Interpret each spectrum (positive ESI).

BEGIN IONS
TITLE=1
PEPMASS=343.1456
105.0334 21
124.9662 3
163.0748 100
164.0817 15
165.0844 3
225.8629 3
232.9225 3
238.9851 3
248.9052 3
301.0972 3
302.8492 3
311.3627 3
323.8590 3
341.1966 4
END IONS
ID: Ion formula probably C19H20FN2O3+. Another ion of the same compound would help confirm this. (p = 0.74). RT = 725 s

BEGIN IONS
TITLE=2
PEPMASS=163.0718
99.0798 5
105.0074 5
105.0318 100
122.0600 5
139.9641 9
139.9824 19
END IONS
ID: No formula scored well. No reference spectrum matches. RT = 739 s

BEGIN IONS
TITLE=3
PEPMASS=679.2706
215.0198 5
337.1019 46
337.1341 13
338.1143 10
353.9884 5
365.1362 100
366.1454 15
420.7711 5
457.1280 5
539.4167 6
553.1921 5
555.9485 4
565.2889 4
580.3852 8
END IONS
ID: Candidate ion formulas, none certain: C32H43N2O14+, score 0.09. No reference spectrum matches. RT = 743 s

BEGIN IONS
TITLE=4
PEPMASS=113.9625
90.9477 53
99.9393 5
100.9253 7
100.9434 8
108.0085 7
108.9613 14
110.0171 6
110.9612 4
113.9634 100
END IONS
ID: Likely inorganic or metal-containing ion. (p = 0.80). RT = 728 s

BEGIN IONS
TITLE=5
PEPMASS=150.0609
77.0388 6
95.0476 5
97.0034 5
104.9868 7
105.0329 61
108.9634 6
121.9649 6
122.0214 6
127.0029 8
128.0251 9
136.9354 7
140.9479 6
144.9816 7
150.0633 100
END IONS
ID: No formula scored well. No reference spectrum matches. RT = 702 s

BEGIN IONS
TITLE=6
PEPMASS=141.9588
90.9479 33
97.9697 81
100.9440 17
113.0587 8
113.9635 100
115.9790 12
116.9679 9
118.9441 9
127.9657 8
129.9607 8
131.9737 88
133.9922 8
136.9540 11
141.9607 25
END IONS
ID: Likely inorganic or metal-containing ion. (p = 0.80). RT = 726 s

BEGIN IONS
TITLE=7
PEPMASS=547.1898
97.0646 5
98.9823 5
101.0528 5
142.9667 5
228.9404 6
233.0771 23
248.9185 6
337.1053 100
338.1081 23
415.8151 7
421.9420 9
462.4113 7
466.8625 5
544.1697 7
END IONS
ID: Ion formula probably C30H31N2O6S+. (p = 0.57). RT = 698 s.
Possible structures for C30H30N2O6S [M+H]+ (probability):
  CCOC(Cc1ccc(OCc2ccc(Sc3ccc(-c4cc(C(=O)NC)no4)cc3)cc2C)cc1)C(=O)O 19%
  none of these 81%

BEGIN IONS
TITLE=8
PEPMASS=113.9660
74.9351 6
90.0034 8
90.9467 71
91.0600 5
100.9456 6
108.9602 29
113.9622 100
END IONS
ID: Probably not a sample metabolite as such: iron adduct ion, FeC2H4NO+. (p = 0.96). RT = 749 s

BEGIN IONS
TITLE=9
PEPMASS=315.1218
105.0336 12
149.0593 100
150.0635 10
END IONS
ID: [M+H]+ of C18H18O5; probably Diethylene glycol dibenzoate, O=C(OCCOCCOC(=O)c1ccccc1)c1ccccc1 or a near isomer. (p = 0.89). RT = 710 s.
Possible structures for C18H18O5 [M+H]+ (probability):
  Diethylene glycol dibenzoate, O=C(OCCOCCOC(=O)c1ccccc1)c1ccccc1 42%
  none of these 58%

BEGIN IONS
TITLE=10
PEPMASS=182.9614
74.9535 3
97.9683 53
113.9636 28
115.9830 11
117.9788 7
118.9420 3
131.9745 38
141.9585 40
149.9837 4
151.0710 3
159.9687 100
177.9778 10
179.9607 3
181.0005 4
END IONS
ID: Likely inorganic or metal-containing ion. (p = 0.80). RT = 697 s

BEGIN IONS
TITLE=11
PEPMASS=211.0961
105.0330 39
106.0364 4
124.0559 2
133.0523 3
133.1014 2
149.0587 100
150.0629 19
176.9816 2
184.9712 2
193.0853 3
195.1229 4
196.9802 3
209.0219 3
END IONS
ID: Likely 2-(2-Hydroxyethoxy)ethyl benzoate, O=C(OCCOCCO)c1ccccc1 (C11H14O4, [M+H]+). Class: Benzene and substituted derivatives. This scan alone may not settle the call. (p = 0.76). RT = 745 s.
Possible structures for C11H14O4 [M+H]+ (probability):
  2-(2-Hydroxyethoxy)ethyl benzoate, O=C(OCCOCCO)c1ccccc1 76%
  none of these 24%

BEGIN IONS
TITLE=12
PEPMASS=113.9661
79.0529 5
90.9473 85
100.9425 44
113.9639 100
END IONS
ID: Likely inorganic or metal-containing ion. This scan alone may not settle the call. (p = 0.76). RT = 723 s

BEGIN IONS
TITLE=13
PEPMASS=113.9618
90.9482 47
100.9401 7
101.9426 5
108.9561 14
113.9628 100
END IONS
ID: Likely inorganic or metal-containing ion. This scan alone may not settle the call. (p = 0.63). RT = 753 s

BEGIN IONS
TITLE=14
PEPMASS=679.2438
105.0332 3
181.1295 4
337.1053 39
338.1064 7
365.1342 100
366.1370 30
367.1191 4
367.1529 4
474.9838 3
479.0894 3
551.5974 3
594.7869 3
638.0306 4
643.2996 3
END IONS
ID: C35H35N8O5S+; most likely C35H34N8O5S as [M+H]+. No structure assigned. This scan alone may not settle the call. (p = 0.74). RT = 762 s.
Possible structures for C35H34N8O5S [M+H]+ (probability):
  [C-]#[N+]C(=Cc1cc2c(s1)-c1ccc(N(C)CCOC(=O)NCc3ccc(COc4nc(N)nc5nc[nH]c45)cc3)cc1C2(C)C)C(=O)OC 24%
  COC(=O)C(C#N)=Cc1cc2c(s1)-c1ccc(N(C)CCOC(=O)NCc3ccc(COc4nc(N)nc5nc[nH]c45)cc3)cc1C2(C)C 12%
  none of these 64%

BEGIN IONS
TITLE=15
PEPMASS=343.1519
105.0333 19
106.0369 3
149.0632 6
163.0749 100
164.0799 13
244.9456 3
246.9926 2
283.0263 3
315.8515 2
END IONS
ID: [M+H]+ of C20H22O5; a weak lead is Di(propylene glycol) dibenzoate, CC(COCC(C)OC(=O)c1ccccc1)OC(=O)c1ccccc1 or something close to it. This scan alone may not settle the call. (p = 0.68). RT = 732 s.
Possible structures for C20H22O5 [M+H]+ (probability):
  Di(propylene glycol) dibenzoate, CC(COCC(C)OC(=O)c1ccccc1)OC(=O)c1ccccc1 31%
  2-(2-benzoyloxypropoxy)propyl benzoate, CC(COC(=O)c1ccccc1)OCC(C)OC(=O)c1ccccc1 8%
  3-(3-benzoyloxypropoxy)propyl benzoate, O=C(OCCCOCCCOC(=O)c1ccccc1)c1ccccc1 6%
  2-(1-benzoyloxypropan-2-yloxy)propyl benzoate, CC(COC(=O)c1ccccc1)OC(C)COC(=O)c1ccccc1 5%
  none of these 50%

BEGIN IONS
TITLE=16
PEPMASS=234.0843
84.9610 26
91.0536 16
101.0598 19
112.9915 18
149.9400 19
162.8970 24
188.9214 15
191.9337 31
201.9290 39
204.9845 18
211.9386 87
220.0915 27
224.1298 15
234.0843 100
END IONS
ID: Small ions: 101.0598 C5H9O2+. No formula scored well. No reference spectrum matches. RT = 709 s

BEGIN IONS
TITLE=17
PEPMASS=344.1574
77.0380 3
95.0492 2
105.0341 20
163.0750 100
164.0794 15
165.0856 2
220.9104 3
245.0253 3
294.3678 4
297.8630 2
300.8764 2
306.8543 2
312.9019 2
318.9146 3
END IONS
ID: [M+H]+ of C20H22O5; best candidate, uncertain: Di(propylene glycol) dibenzoate, CC(COCC(C)OC(=O)c1ccccc1)OC(=O)c1ccccc1. The selected precursor is its M+1 isotope peak. (p = 0.51). RT = 695 s

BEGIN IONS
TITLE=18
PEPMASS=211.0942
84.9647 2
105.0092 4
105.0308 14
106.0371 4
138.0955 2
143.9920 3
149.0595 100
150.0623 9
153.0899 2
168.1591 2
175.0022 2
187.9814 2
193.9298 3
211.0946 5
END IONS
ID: Ion formula probably C9H16NaO4+. This scan alone may not settle the call. RT = 722 s

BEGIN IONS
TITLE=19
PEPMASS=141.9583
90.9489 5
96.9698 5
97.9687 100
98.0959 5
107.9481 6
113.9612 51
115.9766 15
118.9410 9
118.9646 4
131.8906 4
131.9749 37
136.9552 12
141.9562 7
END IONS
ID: Likely inorganic or metal-containing ion. (p = 0.80). RT = 749 s

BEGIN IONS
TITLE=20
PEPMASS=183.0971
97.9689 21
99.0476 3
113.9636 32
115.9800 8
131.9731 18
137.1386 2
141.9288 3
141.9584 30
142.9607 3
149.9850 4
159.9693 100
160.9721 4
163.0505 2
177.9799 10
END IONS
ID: Likely inorganic or metal-containing ion. (p = 0.80). RT = 702 s

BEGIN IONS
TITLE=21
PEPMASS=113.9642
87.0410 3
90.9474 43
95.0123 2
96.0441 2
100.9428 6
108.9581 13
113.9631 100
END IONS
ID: Likely inorganic or metal-containing ion. (p = 0.80). RT = 733 s

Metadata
Species: Homo sapiens
Acquired on: maXis
Study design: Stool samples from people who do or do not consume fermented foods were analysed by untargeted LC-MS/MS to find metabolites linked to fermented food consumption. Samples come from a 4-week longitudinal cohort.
Sample metadata: material: feces
Study: Danone fermentation study
Accession: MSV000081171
